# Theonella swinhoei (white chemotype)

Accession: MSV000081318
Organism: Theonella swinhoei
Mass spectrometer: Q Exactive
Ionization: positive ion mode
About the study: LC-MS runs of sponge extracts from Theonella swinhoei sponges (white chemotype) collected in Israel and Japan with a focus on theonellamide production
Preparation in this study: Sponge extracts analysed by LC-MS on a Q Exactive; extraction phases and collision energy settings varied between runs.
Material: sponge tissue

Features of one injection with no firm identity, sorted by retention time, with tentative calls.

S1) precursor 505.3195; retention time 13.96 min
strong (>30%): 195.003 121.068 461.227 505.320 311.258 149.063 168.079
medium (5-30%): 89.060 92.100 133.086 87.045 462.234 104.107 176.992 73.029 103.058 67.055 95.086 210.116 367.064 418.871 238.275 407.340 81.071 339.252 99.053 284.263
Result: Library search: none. Formula: undetermined. Small ions: 133.086 C6H13O3+, 104.107 C5H14NO+, 95.086 C7H11+, 89.060 C4H9O2+, 87.045 C4H7O2+, 81.071 C6H9+, 73.029 C3H5O2+.

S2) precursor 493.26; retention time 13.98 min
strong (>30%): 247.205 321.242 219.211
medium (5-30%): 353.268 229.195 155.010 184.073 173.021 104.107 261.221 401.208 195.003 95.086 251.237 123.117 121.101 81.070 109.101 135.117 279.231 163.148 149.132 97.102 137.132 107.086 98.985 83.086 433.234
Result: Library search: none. Formula: undetermined. Small ions: 163.148 C12H19+, 149.132 C11H17+, 137.132 C10H17+, 135.117 C10H15+, 123.117 C9H15+, 121.101 C9H13+, 109.101 C8H13+, 107.086 C8H11+, 104.107 C5H14NO+, 97.102 C7H13+, 95.086 C7H11+, 83.086 C6H11+, 81.070 C6H9+.

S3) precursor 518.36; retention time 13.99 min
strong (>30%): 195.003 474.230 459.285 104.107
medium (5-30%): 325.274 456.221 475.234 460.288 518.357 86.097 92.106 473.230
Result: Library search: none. Formula: undetermined. Small ions: 104.107 C5H14NO+, 86.097 C5H12N+.
